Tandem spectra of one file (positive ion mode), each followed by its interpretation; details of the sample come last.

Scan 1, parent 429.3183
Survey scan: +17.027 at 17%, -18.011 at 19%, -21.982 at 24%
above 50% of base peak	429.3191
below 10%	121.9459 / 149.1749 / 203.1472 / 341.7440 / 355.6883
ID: Ion formula C22H46NaO6+; adduct and structure open. Another ion of the same compound would help confirm this. Retention time: 2.8 min. Energy setting: 30.

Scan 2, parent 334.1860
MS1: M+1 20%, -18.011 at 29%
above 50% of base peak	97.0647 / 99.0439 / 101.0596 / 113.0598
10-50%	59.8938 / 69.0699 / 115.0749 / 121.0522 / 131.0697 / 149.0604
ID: Ion formula C15H28NO7+; adduct and structure open. This scan alone may not settle the call. Retention time: 2.9 min. Energy setting: 30.
Peak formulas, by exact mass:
131.0697 C6H11O3+
115.0749 C6H11O2+
113.0598 C6H9O2+
101.0596 C5H9O2+
99.0439 C5H7O2+
97.0647 C6H9O+
69.0699 C5H9+

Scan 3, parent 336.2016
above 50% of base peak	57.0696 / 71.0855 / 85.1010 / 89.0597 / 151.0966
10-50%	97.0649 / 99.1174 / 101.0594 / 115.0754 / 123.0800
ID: Likely formula C15H26O7 ([M+NH4]+, ion C15H30NO7+). This scan alone may not settle the call. The spectrum may be mixed. Retention time: 2.9 min. Energy setting: 30.
Peak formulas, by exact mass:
151.0966 C6H15O4+
123.0800 C8H11O+
115.0754 C6H11O2+
101.0594 C5H9O2+
99.1174 C7H15+
97.0649 C6H9O+
89.0597 C4H9O2+
85.1010 C6H13+
71.0855 C5H11+
57.0696 C4H9+

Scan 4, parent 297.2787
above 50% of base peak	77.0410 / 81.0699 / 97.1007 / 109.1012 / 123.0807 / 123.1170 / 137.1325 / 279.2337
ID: Best ion formula, uncertain: C19H37O2+. The spectrum may be mixed. Retention time: 2.9 min. Energy setting: 30.
Peak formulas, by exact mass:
137.1325 C10H17+
123.1170 C9H15+
123.0807 C8H11O+
109.1012 C8H13+
97.1007 C7H13+
81.0699 C6H9+

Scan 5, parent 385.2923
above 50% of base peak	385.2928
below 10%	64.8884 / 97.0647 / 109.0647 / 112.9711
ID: [M+Na]+ of C20H42O5; a weak lead is 3,6,9,12-Tetraoxatetracosan-1-ol, CCCCCCCCCCCCOCCOCCOCCOCCO or something close to it. Likely class: Organooxygen compounds. Another ion of the same compound would help confirm this. The spectrum may be mixed. Retention time: 2.9 min. Energy setting: 30.
Peak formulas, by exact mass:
385.2928 C20H42NaO5+ precursor
109.0647 C7H9O+
97.0647 C6H9O+

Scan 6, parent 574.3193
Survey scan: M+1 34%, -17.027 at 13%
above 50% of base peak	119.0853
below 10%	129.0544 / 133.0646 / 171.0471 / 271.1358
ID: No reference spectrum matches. Formula candidates: C32H48NO6S+ 0.89. Under C32H48NO6S+: fragment formulas: 271.1358 C14H23O3S+, 133.0646 C9H9O+, 119.0853 C9H11+. Retention time: 3.0 min. Energy setting: 30.

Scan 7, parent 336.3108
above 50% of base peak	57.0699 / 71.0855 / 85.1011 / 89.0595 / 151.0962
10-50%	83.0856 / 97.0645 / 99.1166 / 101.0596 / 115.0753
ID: [M+NH4]+ of C18H38O4; a weak lead is Triethylene Glycol Monododecyl Ether, CCCCCCCCCCCCOCCOCCOCCO or something close to it. Likely class: Organooxygen compounds. The spectrum may be mixed. Retention time: 3.0 min. Energy setting: 30.
Candidates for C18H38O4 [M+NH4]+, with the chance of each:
Triethylene Glycol Monododecyl Ether, CCCCCCCCCCCCOCCOCCOCCO (50%)
2-[2-[2-(3-methylundecoxy)ethoxy]ethoxy]ethanol, CCCCCCCCC(C)CCOCCOCCOCCO (3%)
something else (47%)
Peak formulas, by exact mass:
151.0962 C6H15O4+
115.0753 C6H11O2+
101.0596 C5H9O2+
99.1166 C7H15+
97.0645 C6H9O+
85.1011 C6H13+
83.0856 C6H11+
71.0855 C5H11+
57.0699 C4H9+

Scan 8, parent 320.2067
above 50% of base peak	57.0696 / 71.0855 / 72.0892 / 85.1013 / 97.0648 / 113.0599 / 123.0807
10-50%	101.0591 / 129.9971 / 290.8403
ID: Best ion formula, uncertain: C15H30NO6+. This scan alone may not settle the call. The spectrum may be mixed. Retention time: 3.0 min. Energy setting: 30.
Peak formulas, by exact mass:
123.0807 C8H11O+
113.0599 C6H9O2+
101.0591 C5H9O2+
97.0648 C6H9O+
85.1013 C6H13+
71.0855 C5H11+
57.0696 C4H9+

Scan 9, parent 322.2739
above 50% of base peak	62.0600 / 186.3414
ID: A weak lead: NAE 18:3, C20H35NO2, [M+H]+. This scan alone may not settle the call. The spectrum may be mixed. Retention time: 3.0 min. Energy setting: 30.
Peak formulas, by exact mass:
62.0600 C2H8NO+

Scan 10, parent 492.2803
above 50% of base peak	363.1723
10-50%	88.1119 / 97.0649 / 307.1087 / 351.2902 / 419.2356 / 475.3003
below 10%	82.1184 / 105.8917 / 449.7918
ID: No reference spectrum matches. No confident formula. By mass alone: 97.0649 C6H9O+, 88.1119 C5H14N+. The spectrum may be mixed. Retention time: 3.0 min. Energy setting: 30.

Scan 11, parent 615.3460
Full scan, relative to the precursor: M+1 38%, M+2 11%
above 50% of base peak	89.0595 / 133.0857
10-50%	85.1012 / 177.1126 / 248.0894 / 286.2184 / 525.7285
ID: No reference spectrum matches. No confident formula. By mass alone: 133.0857 C6H13O3+, 89.0595 C4H9O2+, 85.1012 C6H13+. Retention time: 3.1 min. Energy setting: 30.

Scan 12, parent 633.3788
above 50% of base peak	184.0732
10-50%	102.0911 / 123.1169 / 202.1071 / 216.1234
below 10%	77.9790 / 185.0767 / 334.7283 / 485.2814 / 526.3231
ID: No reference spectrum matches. No confident formula. By mass alone: 123.1169 C9H15+, 102.0911 C5H12NO+. The spectrum may be mixed. Retention time: 3.1 min. Energy setting: 30.

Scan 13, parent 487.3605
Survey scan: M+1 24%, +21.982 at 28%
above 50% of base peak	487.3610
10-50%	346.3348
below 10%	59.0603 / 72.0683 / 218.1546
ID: Ion formula C25H52NaO7+; adduct and structure open. Another ion of the same compound would help confirm this. Retention time: 3.1 min. Energy setting: 30.

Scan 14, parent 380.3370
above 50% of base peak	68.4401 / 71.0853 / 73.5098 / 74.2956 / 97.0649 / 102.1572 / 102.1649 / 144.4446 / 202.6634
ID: Ion formula C20H46NO5+; adduct and structure open. This scan alone may not settle the call. Some main peaks are unassigned, so the spectrum may be mixed. The spectrum may be mixed. Retention time: 3.2 min. Energy setting: 30.

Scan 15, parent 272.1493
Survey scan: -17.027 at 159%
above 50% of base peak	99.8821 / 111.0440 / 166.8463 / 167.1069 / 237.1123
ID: Likely formula C13H18O5 ([M+NH4]+, ion C13H22NO5+). This scan alone may not settle the call. Retention time: 3.2 min. Energy setting: 30.
Peak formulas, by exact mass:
237.1123 C13H17O4+ loss of H2O + NH3
167.1069 C10H15O2+
111.0440 C6H7O2+

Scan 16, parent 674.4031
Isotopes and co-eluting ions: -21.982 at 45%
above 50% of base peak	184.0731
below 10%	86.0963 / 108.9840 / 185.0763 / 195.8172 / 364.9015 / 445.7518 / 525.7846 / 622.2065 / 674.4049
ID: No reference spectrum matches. No confident formula. Retention time: 3.2 min. Energy setting: 30.

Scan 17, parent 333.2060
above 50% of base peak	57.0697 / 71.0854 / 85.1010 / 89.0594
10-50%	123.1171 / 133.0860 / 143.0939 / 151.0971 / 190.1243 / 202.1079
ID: Ion formula C20H29O4+; adduct and structure open. This scan alone may not settle the call. The spectrum may be mixed. Retention time: 3.3 min. Energy setting: 30.
Peak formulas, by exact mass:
151.0971 C6H15O4+
123.1171 C9H15+
85.1010 C6H13+
71.0854 C5H11+
57.0697 C4H9+

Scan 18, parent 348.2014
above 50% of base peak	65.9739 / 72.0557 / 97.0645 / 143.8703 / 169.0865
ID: Best ion formula, uncertain: C16H30NO7+. Another ion of the same compound would help confirm this. The spectrum may be mixed. Retention time: 3.3 min. Energy setting: 30.

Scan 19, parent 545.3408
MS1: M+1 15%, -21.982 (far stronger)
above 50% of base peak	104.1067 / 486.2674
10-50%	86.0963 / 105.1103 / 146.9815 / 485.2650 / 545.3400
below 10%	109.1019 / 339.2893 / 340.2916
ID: Best ion formula, uncertain: C26H52NNaO7P+. The selected precursor is its M+1 isotope peak. Retention time: 3.3 min. Energy setting: 30.

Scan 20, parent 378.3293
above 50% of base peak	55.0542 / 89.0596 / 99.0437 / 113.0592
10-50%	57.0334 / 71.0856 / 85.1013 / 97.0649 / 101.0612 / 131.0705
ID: Likely formula C21H44O5 ([M+H]+, ion C21H45O5+). Likely class: Organooxygen compounds. The selected precursor is its M+1 isotope peak. The spectrum may be mixed. Retention time: 3.3 min. Energy setting: 30.

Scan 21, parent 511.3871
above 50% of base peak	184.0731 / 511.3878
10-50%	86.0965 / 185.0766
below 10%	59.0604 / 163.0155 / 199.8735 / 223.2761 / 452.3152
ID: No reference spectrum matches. No confident formula. By mass alone: 86.0965 C5H12N+, 59.0604 C2H7N2+. The spectrum may be mixed. Retention time: 3.3 min. Energy setting: 30.

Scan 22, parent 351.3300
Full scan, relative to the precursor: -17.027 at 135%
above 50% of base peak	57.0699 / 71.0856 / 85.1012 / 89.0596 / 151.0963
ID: Best ion formula, uncertain: C19H44NO4+. The selected precursor is its M+1 isotope peak. Retention time: 3.4 min. Energy setting: 30.

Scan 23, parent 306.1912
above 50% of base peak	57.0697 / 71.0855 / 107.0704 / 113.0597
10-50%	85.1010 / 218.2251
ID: Best ion formula, uncertain: C14H28NO6+. The spectrum may be mixed. Retention time: 3.4 min. Energy setting: 30.
Peak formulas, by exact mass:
113.0597 C6H9O2+
107.0704 C4H11O3+
85.1010 C6H13+
71.0855 C5H11+
57.0697 C4H9+

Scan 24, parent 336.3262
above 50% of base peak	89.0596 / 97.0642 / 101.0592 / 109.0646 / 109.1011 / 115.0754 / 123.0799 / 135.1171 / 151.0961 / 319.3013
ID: Best ion formula, uncertain: C22H42NO+. The call may need more than this one scan. The spectrum may be mixed. Retention time: 3.5 min. Energy setting: 30.
Peak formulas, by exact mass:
135.1171 C10H15+
123.0799 C8H11O+
109.1011 C8H13+
109.0646 C7H9O+
97.0642 C6H9O+

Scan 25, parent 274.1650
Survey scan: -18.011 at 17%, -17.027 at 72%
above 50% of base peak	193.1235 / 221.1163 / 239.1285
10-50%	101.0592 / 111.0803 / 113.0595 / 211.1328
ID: Likely formula C13H20O5 ([M+NH4]+, ion C13H24NO5+). Retention time: 3.5 min. Energy setting: 30.
Candidates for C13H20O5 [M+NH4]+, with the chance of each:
CC1CC(C)(C2OC(=O)C(C)C(O)C2C)OC1=O (19%)
CC(=O)C1(C)CC2(O)CC(C)(C(C)=O)OC2(C)O1 (8%)
something else (73%)
Peak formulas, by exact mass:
221.1163 C13H17O3+ loss of 2 H2O + NH3
211.1328 C12H19O3+ loss of CH5NO2
113.0595 C6H9O2+
111.0803 C7H11O+
101.0592 C5H9O2+

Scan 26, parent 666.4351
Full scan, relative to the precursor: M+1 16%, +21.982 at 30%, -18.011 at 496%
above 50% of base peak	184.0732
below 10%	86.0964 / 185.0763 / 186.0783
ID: Likely the lipid PC 25:1;O2 (C33H64NO10P, [M+H]+). Retention time: 3.6 min. Energy setting: 30.
Peak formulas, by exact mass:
184.0732 C5H15NO4P+

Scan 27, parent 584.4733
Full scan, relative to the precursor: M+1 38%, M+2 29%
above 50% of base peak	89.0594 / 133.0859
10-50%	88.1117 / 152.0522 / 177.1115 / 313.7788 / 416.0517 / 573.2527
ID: [M+NH4]+ of C30H62O9; a weak lead is CCCCCCCCCCCCCCOCCOCCOCCOCCOCCOCCOCCOCCO or something close to it. Likely class: Organooxygen compounds. Retention time: 3.6 min. Energy setting: 30.
Candidates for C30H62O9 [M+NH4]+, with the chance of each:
CCCCCCCCCCCCCCOCCOCCOCCOCCOCCOCCOCCOCCO (58%)
something else (42%)
Peak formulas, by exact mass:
177.1115 C8H17O4+
133.0859 C6H13O3+
89.0594 C4H9O2+

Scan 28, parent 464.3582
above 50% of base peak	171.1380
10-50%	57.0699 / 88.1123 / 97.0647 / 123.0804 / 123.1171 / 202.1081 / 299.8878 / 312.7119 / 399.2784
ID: [M+NH4]+ of C24H46O7; a weak lead is Tetraethylene glycol di(2-ethylhexanoate), CCCCC(CC)C(=O)OCCOCCOCCOCCOC(=O)C(CC)CCCC or something close to it. The spectrum may be mixed. Retention time: 3.6 min. Energy setting: 30.
Candidates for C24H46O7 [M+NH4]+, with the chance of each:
Tetraethylene glycol di(2-ethylhexanoate), CCCCC(CC)C(=O)OCCOCCOCCOCCOC(=O)C(CC)CCCC (23%)
something else (77%)
Peak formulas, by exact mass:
171.1380 C10H19O2+
123.1171 C9H15+
123.0804 C8H11O+
97.0647 C6H9O+
57.0699 C4H9+

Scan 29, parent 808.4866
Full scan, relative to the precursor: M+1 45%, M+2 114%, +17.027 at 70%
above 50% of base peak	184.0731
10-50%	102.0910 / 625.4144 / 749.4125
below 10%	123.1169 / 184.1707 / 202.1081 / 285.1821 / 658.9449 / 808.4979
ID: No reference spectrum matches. No confident formula. Mass differences fit C3H9N to 749.4125. By mass alone: 123.1169 C9H15+, 102.0910 C5H12NO+. Retention time: 3.7 min. Energy setting: 30.

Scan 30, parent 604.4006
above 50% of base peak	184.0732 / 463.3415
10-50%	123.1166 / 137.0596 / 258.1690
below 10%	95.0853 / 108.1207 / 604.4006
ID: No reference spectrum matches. No confident formula. By mass alone: 137.0596 C8H9O2+, 123.1166 C9H15+, 95.0853 C7H11+. The spectrum may be mixed. Retention time: 3.7 min. Energy setting: 30.

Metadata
Organism: Caenorhabditis elegans
Acquired on: Thermo Orbitrap ID-X Tribrid
Sample metadata: method: positive mode lipidomics, C18; medium: NGM plates with OP50, 51 mM NaCl; material: whole worms (day 1 adults); genotype: osm-8(dr170) ptr-23(dr180) double mutant; time: day 1 adult; sample source: C.Elegans tissue
Dataset: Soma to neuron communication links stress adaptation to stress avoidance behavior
